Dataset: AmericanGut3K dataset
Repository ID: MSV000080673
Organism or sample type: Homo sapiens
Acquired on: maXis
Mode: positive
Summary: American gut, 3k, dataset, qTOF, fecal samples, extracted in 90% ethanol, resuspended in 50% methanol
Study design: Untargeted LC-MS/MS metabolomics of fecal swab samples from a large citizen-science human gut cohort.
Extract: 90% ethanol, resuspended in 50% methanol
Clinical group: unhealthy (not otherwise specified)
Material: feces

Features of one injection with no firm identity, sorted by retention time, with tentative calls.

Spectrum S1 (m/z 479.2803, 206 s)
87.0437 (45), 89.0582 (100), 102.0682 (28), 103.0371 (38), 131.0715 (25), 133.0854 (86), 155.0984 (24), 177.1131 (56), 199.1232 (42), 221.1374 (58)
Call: By mass alone: 133.0854 C6H13O3+, 87.0437 C4H7O2+. Often a marker: 133.0854 (polyethylene glycol unit); isomers are possible.

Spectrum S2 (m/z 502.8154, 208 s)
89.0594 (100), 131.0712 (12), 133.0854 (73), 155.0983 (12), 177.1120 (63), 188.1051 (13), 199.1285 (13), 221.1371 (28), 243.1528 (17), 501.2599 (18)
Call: By mass alone: 133.0854 C6H13O3+, 89.0594 C4H9O2+. Often a marker: 133.0854 (polyethylene glycol unit), 89.0594 (polyethylene glycol unit); isomers are possible.

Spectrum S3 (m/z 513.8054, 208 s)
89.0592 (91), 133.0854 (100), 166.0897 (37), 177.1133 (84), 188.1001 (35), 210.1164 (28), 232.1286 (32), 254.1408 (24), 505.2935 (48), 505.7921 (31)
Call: By mass alone: 133.0854 C6H13O3+, 89.0592 C4H9O2+. Often a marker: 133.0854 (polyethylene glycol unit), 89.0592 (polyethylene glycol unit); isomers are possible.

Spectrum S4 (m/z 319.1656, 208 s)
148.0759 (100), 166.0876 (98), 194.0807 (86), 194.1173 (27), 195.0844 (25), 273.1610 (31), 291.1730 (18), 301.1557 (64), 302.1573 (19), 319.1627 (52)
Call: Precursor loses H2O to 301.1557.

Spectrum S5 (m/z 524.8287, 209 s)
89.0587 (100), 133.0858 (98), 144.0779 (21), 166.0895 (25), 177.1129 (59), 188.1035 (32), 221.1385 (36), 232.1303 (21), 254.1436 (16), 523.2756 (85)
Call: By mass alone: 133.0858 C6H13O3+. Often a marker: 133.0858 (polyethylene glycol unit); isomers are possible.

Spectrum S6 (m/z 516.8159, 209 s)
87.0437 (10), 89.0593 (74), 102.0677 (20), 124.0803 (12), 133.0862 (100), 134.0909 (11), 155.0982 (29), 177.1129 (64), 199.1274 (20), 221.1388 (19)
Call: By mass alone: 89.0593 C4H9O2+, 87.0437 C4H7O2+. Often a marker: 89.0593 (polyethylene glycol unit); isomers are possible.

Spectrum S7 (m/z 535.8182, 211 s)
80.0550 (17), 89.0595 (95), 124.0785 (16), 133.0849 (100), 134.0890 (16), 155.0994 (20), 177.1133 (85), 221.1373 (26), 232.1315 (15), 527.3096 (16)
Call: By mass alone: 89.0595 C4H9O2+. Often a marker: 89.0595 (polyethylene glycol unit); isomers are possible.

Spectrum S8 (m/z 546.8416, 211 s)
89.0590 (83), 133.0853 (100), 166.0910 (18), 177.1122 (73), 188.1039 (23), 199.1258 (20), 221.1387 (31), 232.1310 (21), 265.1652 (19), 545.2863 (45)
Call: By mass alone: 133.0853 C6H13O3+. Often a marker: 133.0853 (polyethylene glycol unit); isomers are possible.

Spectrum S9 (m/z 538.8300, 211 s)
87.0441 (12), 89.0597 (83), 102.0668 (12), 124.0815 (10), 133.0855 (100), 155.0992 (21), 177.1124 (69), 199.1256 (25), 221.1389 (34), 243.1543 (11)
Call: By mass alone: 133.0855 C6H13O3+, 89.0597 C4H9O2+, 87.0441 C4H7O2+. Often a marker: 133.0855 (polyethylene glycol unit), 89.0597 (polyethylene glycol unit); isomers are possible.

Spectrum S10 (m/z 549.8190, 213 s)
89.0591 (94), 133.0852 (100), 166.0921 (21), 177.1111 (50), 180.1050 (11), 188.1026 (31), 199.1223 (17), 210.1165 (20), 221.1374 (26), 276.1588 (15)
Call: By mass alone: 89.0591 C4H9O2+. Often a marker: 89.0591 (polyethylene glycol unit); isomers are possible.

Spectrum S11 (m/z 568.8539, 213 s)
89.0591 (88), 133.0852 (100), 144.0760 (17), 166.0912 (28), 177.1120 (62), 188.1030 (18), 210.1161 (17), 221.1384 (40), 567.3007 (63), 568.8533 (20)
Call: By mass alone: 144.0760 C5H10N3O2+, 89.0591 C4H9O2+. Often a marker: 89.0591 (polyethylene glycol unit); isomers are possible.

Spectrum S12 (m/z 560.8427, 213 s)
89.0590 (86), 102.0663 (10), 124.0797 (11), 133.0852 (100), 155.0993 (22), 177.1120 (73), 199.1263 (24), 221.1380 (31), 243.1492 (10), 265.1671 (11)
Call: By mass alone: 133.0852 C6H13O3+, 102.0663 C3H8N3O+. Often a marker: 133.0852 (polyethylene glycol unit); isomers are possible.

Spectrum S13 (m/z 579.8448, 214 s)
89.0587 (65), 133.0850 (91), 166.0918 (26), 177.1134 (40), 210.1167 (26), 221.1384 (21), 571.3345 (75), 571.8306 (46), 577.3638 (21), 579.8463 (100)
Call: No confident match or formula.

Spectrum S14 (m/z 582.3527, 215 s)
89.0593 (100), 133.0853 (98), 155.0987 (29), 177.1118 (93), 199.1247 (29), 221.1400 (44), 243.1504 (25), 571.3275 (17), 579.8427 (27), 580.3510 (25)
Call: By mass alone: 133.0853 C6H13O3+, 89.0593 C4H9O2+. Often a marker: 133.0853 (polyethylene glycol unit), 89.0593 (polyethylene glycol unit); isomers are possible.

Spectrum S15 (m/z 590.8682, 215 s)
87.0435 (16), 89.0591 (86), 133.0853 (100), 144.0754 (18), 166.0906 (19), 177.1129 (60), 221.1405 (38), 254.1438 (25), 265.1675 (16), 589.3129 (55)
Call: By mass alone: 133.0853 C6H13O3+, 87.0435 C4H7O2+. Often a marker: 133.0853 (polyethylene glycol unit); isomers are possible.

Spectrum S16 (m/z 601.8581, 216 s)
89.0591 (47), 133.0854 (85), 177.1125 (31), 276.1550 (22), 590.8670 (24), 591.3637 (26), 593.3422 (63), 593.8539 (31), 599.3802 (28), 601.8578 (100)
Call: By mass alone: 133.0854 C6H13O3+, 89.0591 C4H9O2+. Often a marker: 133.0854 (polyethylene glycol unit), 89.0591 (polyethylene glycol unit); isomers are possible.

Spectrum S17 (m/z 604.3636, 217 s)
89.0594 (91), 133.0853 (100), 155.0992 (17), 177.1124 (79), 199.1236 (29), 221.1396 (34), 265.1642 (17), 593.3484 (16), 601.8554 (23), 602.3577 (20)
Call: By mass alone: 133.0853 C6H13O3+, 89.0594 C4H9O2+. Often a marker: 133.0853 (polyethylene glycol unit), 89.0594 (polyethylene glycol unit); isomers are possible.

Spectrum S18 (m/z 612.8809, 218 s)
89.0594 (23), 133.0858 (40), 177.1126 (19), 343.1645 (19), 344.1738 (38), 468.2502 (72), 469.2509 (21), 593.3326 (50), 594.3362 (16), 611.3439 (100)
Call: By mass alone: 133.0858 C6H13O3+, 89.0594 C4H9O2+. Often a marker: 133.0858 (polyethylene glycol unit), 89.0594 (polyethylene glycol unit); isomers are possible.

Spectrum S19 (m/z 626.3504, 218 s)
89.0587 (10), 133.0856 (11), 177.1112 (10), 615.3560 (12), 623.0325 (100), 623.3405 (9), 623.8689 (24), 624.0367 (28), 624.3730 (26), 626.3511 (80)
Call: Best ion formula, uncertain: C30H53NNaO11+. This ion alone may not settle the call. Much of the strong signal is not assigned to this ion.

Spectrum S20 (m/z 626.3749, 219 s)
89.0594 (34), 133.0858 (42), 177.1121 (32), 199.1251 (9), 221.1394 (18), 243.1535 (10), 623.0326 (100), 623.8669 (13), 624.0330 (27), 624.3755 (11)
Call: Best ion formula, uncertain: C29H56NO13+. This ion alone may not settle the call.

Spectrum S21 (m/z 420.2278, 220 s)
89.0593 (21), 133.0846 (21), 177.1131 (13), 235.1218 (16, C16H15N2+), 236.1288 (9), 294.1368 (29, C18H18N2O2+•), 295.1428 (100, C18H19N2O2+), 296.1481 (25), 418.2160 (22), 420.2263 (66, C25H30N3O3+ (precursor))
Call: Best ion formula, uncertain: C25H30N3O3+. Confidence 0.51.

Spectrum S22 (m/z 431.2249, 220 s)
80.0538 (3), 89.0597 (11, C4H9O2+), 102.0681 (4), 124.0811 (4), 133.0853 (11, C6H13O3+), 146.0957 (4), 155.1013 (3), 177.1126 (6, C8H17O4+), 199.1241 (3), 431.2256 (100, C19H36NaO9+ (precursor))
Call: Ion C19H36NaO9+, likely [M+Na]+ of C19H36O9; structure open. This ion alone may not settle the call. Confidence 0.87.

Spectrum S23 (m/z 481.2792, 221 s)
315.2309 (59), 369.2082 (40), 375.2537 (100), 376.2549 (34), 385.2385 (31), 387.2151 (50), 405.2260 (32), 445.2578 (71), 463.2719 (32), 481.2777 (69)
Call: Ion C26H41O8+, likely [M+H]+ of C26H40O8; structure open.

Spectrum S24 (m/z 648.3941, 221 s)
87.0428 (18), 89.0589 (83, C4H9O2+), 133.0854 (100, C6H13O3+), 177.1115 (76, C8H17O4+), 199.1277 (33), 221.1391 (39), 243.1501 (25), 265.1641 (20, C12H25O6+), 309.1925 (15, C17H27NO4+•), 645.8794 (26)
Call: Best ion formula, uncertain: C32H58NO12+. A better scan would help confirm this. Confidence 0.81.

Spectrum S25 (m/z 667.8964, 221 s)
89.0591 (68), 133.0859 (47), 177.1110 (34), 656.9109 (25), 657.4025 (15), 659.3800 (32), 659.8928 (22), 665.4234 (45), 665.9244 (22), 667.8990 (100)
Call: By mass alone: 133.0859 C6H13O3+, 89.0591 C4H9O2+. Often a marker: 133.0859 (polyethylene glycol unit), 89.0591 (polyethylene glycol unit); isomers are possible.

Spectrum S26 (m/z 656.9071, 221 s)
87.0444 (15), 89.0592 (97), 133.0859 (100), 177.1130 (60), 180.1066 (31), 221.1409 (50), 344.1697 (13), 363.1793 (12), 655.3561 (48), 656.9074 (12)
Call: By mass alone: 133.0859 C6H13O3+, 89.0592 C4H9O2+. Often a marker: 133.0859 (polyethylene glycol unit), 89.0592 (polyethylene glycol unit); isomers are possible.

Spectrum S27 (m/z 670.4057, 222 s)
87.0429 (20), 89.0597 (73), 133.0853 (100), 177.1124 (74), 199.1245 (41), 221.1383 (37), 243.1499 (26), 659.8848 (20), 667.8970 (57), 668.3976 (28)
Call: By mass alone: 133.0853 C6H13O3+, 89.0597 C4H9O2+. Often a marker: 133.0853 (polyethylene glycol unit), 89.0597 (polyethylene glycol unit); isomers are possible.

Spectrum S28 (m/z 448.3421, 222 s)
89.0588 (32), 102.0676 (18), 124.0801 (28), 133.0851 (41), 155.0989 (17), 177.1134 (23), 428.3151 (15), 430.3310 (100, C27H44NO3+ (loss of H2O)), 431.3372 (29), 448.3429 (25, C27H46NO4+ (precursor))
Call: Composition C27H46NO4+; not identified further. A better scan would help confirm this. Confidence 0.94.

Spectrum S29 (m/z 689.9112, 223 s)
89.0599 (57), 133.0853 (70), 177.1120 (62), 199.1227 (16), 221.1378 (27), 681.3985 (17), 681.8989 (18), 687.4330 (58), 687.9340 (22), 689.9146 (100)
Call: By mass alone: 133.0853 C6H13O3+, 89.0599 C4H9O2+. Often a marker: 133.0853 (polyethylene glycol unit), 89.0599 (polyethylene glycol unit); isomers are possible.

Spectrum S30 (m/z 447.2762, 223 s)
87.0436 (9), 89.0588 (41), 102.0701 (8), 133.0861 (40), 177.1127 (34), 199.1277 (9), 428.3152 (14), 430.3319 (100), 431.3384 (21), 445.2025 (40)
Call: By mass alone: 133.0861 C6H13O3+, 87.0436 C4H7O2+. Often a marker: 133.0861 (polyethylene glycol unit); isomers are possible.

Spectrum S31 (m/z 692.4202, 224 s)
89.0598 (83, C4H9O2+), 133.0862 (100, C6H13O3+), 134.0887 (14), 177.1128 (62, C8H17O4+), 199.1246 (25), 221.1388 (36, C10H21O5+), 265.1645 (13, C12H25O6+), 689.9080 (59), 690.4204 (26), 690.9163 (16)
Call: Best ion formula, uncertain: C34H62NO13+. A better scan would help confirm this. Confidence 0.87.

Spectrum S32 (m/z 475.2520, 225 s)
80.0536 (6), 87.0424 (3), 89.0592 (16, C4H9O2+), 102.0673 (5), 124.0793 (7), 133.0851 (19, C6H13O3+), 155.0995 (3), 177.1118 (10, C8H17O4+), 221.1367 (3), 475.2517 (100, C21H40NaO10+ (precursor))
Call: Ion C21H40NaO10+, likely [M+Na]+ of C21H40O10; structure open. This ion alone may not settle the call. Confidence 0.88.

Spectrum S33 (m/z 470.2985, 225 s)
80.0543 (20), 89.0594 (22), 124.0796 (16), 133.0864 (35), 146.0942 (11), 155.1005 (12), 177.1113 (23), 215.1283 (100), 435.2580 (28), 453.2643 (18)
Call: By mass alone: 89.0594 C4H9O2+. Often a marker: 89.0594 (polyethylene glycol unit); isomers are possible.

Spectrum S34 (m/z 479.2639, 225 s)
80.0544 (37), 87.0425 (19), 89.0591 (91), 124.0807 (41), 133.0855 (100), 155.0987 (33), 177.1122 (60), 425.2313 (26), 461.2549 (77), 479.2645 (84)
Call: Best ion formula, uncertain: C26H39O8+.
